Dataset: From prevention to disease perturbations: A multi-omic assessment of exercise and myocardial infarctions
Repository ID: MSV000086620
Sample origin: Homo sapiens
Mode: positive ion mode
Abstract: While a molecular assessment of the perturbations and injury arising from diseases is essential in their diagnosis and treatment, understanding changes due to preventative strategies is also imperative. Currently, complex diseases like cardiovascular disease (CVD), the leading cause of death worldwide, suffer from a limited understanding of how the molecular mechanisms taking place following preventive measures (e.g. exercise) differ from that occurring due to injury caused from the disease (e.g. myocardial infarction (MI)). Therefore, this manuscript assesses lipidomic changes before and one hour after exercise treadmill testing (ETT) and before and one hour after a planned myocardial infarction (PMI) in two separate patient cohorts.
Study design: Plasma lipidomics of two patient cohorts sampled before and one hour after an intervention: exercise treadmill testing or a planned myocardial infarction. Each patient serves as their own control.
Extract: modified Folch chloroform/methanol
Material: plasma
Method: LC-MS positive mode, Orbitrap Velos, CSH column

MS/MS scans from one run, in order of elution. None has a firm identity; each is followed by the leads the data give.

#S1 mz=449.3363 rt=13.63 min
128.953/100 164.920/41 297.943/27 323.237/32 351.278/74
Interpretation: Ion formula probably C26H45N2O4+. This scan alone may not settle the call.

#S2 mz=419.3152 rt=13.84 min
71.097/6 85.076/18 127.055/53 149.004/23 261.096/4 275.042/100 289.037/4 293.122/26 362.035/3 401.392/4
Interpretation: Ion formula C26H43O4+; adduct and structure open. This scan alone may not settle the call. Much of the strong signal is not assigned to this ion.

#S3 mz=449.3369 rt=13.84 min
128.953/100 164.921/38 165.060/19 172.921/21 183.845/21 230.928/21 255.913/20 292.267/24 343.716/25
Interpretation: Ion formula probably C26H45N2O4+. This scan alone may not settle the call.

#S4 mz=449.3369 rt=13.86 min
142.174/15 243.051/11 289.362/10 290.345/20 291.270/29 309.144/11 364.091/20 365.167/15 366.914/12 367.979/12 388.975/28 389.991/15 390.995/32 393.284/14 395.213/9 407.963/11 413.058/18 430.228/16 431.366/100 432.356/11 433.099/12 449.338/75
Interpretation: Ion formula probably C26H45N2O4+. This scan alone may not settle the call. Much of the strong signal is not assigned to this ion.

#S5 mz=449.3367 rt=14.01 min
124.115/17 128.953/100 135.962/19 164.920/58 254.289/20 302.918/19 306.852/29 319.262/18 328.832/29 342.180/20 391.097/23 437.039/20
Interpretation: Ion formula probably C26H45N2O4+. This scan alone may not settle the call.

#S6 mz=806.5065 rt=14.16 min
152.007/14(C3H3N3NaO3+) 219.175/10(C15H23O+) 220.178/1 241.157/10(C15H22NaO+) 242.160/1 370.174/43(C18H25N3NaO4+) 371.177/8 588.342/25 589.345/8 590.348/1 806.510/100(C48H69N3NaO6+ precursor)
Interpretation: Tentatively CC(C)Cc1cc(Cn2c(=O)n(Cc3cc(CC(C)C)c(O)c(C(C)(C)C)c3)c(=O)n(Cc3cc(CC(C)C)c(O)c(C(C)(C)C)c3)c2=O)cc(C(C)(C)C)c1O or a related isomer (C48H69N3O6, [M+Na]+). Likely class: Benzene and substituted derivatives.
Candidates for C48H69N3O6 [M+Na]+, with the chance of each: Irganox 3114, CC(C)(C)c1cc(Cn2c(=O)n(Cc3cc(C(C)(C)C)c(O)c(C(C)(C)C)c3)c(=O)n(Cc3cc(C(C)(C)C)c(O)c(C(C)(C)C)c3)c2=O)cc(C(C)(C)C)c1O (0.30); CC(C)Cc1cc(Cn2c(=O)n(Cc3cc(CC(C)C)c(O)c(C(C)(C)C)c3)c(=O)n(Cc3cc(CC(C)C)c(O)c(C(C)(C)C)c3)c2=O)cc(C(C)(C)C)c1O (0.03); none of these (0.67)

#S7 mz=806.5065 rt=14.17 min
370.247/54(C20H33N3NaO2+) 371.154/5(C27H19N2+) 588.399/100 589.208/13
Interpretation: Likely formula C48H69N3O6 ([M+Na]+, ion C48H69N3NaO6+). Likely class: Benzene and substituted derivatives. This scan alone may not settle the call.
Candidates for C48H69N3O6 [M+Na]+, with the chance of each: Irganox 3114, CC(C)(C)c1cc(Cn2c(=O)n(Cc3cc(C(C)(C)C)c(O)c(C(C)(C)C)c3)c(=O)n(Cc3cc(C(C)(C)C)c(O)c(C(C)(C)C)c3)c2=O)cc(C(C)(C)C)c1O (0.30); none of these (0.70)

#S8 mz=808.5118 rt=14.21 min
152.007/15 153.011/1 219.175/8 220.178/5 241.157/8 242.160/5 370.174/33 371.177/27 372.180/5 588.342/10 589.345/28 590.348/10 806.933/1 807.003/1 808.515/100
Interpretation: Ion formula probably C48H69N3NaO6+. What was isolated is the M+2 isotope of that ion.

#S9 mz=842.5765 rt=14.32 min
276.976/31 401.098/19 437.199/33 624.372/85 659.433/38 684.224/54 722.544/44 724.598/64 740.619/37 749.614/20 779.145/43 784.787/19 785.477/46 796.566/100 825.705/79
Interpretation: Ion formula probably C50H76N5O6+. This ion alone may not settle the call.

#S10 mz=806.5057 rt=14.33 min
152.007/6(C3H3N3NaO3+) 219.174/5(C15H23O+) 241.157/5(C15H22NaO+) 370.174/25(C18H25N3NaO4+) 588.341/18 806.508/100(C48H69N3NaO6+ precursor)
Interpretation: Tentatively CC(C)Cc1cc(Cn2c(=O)n(Cc3cc(CC(C)C)c(O)c(C(C)(C)C)c3)c(=O)n(Cc3cc(CC(C)C)c(O)c(C(C)(C)C)c3)c2=O)cc(C(C)(C)C)c1O or a related isomer (C48H69N3O6, [M+Na]+). Likely class: Benzene and substituted derivatives.
Candidates for C48H69N3O6 [M+Na]+, with the chance of each: Irganox 3114, CC(C)(C)c1cc(Cn2c(=O)n(Cc3cc(C(C)(C)C)c(O)c(C(C)(C)C)c3)c(=O)n(Cc3cc(C(C)(C)C)c(O)c(C(C)(C)C)c3)c2=O)cc(C(C)(C)C)c1O (0.30); CC(C)Cc1cc(Cn2c(=O)n(Cc3cc(CC(C)C)c(O)c(C(C)(C)C)c3)c(=O)n(Cc3cc(CC(C)C)c(O)c(C(C)(C)C)c3)c2=O)cc(C(C)(C)C)c1O (0.03); none of these (0.67)

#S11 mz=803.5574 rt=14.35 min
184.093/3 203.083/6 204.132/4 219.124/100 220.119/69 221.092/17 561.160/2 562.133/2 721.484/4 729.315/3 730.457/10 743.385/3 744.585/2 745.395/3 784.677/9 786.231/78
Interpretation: Ion formula probably C48H73N4O6+. What was isolated is the M+2 isotope of that ion.

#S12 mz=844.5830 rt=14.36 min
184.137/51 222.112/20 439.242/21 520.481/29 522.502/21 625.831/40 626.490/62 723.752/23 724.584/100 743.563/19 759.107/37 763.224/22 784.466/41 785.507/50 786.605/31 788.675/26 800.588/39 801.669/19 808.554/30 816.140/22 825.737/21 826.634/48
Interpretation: Ion formula probably C49H83NO8P+. This scan alone may not settle the call.

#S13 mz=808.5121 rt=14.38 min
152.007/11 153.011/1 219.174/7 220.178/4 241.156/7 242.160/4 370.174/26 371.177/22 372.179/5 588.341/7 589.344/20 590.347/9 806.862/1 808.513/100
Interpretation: Ion formula probably C48H69N3NaO6+. What was isolated is the M+2 isotope of that ion.

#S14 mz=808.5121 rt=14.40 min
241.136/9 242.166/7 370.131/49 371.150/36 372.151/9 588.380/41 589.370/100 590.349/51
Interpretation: Ion formula probably C48H69N3NaO6+. What was isolated is the M+2 isotope of that ion.

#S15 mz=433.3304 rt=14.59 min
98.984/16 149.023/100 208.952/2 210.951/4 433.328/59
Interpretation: Tentative formulas, best first: C27H45O4+ (51% of fragment height).

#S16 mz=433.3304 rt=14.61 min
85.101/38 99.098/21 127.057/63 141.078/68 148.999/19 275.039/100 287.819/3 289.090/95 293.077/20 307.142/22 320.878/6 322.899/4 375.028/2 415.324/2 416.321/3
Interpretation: Ion formula probably C27H45O4+. This scan alone may not settle the call. Much of the strong signal is not assigned to this ion.

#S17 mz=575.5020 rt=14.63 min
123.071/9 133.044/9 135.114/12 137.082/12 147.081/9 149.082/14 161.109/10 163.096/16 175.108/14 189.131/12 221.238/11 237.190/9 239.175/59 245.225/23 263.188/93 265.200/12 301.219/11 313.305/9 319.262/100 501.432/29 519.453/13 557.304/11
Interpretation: Ion formula probably C37H67O4+.

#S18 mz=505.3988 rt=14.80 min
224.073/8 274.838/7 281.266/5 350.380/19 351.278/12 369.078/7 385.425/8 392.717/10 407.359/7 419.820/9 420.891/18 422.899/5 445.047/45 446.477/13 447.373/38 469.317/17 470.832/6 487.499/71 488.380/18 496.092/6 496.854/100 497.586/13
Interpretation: Ion formula probably C30H53N2O4+. This scan alone may not settle the call.

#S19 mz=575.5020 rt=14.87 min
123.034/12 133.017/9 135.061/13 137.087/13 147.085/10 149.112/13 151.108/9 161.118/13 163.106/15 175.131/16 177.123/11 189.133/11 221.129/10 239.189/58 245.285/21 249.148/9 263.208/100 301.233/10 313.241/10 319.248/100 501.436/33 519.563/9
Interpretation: Ion formula C37H67O4+; adduct and structure open. This scan alone may not settle the call.

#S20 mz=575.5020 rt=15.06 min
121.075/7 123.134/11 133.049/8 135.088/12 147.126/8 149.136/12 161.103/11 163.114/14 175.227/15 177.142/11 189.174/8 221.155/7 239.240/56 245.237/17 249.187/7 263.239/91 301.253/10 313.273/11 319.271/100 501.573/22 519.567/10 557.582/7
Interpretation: Ion formula probably C37H67O4+.

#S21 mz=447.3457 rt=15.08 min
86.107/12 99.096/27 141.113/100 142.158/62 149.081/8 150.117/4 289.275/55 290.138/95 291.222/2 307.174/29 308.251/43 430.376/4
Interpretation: Ion formula probably C28H47O4+. This scan alone may not settle the call. Much of the strong signal is not assigned to this ion.

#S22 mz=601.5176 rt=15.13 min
93.070/13(C7H9+) 95.085/49(C7H11+) 97.101/15(C7H13+) 107.085/12(C8H11+) 109.101/31(C8H13+) 111.117/9(C8H15+) 121.101/26(C9H13+) 123.117/21(C9H15+) 133.101/9(C10H13+) 135.117/24(C10H15+) 137.133/9(C10H17+) 147.117/7(C11H15+) 149.133/14(C11H17+) 151.148/6(C11H19+) 161.133/8(C12H17+) 163.148/10(C12H19+) 175.148/7(C13H19+) 245.227/5(C18H29+) 247.242/9(C18H31+) 263.237/18(C18H31O+) 265.253/21(C18H33O+) 601.519/100(C39H69O4+ precursor)
Interpretation: Likely formula C39H70O5 ([M+H-H2O]+, ion C39H69O4+).
